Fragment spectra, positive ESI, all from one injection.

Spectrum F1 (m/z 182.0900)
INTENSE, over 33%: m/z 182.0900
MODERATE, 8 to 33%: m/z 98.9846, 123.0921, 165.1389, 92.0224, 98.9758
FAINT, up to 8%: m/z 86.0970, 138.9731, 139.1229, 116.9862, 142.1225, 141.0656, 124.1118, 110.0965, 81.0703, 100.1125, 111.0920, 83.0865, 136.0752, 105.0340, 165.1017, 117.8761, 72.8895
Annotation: Composition C6H13N3NaO2+; not identified further. Another ion of the same compound would help confirm this. Observed at 21.5 min.

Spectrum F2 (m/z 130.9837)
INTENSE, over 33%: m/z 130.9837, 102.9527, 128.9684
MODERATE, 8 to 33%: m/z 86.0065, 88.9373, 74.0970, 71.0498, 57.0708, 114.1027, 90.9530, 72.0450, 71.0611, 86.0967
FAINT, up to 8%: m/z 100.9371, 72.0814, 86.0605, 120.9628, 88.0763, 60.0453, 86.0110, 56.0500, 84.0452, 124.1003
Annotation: Losses from the precursor: C2H4 to 102.9527, C3H6 to 88.9373. Observed at 21.6 min.

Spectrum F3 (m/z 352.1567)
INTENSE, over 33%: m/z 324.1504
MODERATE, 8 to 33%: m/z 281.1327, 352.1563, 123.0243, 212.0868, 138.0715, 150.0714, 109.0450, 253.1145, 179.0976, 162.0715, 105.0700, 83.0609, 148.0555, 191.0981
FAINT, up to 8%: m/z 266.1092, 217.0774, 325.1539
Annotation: Low-mass fragments fit 105.0700 C8H9+, 83.0609 C4H7N2+. Observed at 21.6 min.

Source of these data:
Organism: Homo sapiens
Mass spectrometer: Q-Exactive MS
Study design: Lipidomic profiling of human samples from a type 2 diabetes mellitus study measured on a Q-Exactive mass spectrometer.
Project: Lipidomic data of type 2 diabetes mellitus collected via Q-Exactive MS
Keywords: metabolomics
Accession: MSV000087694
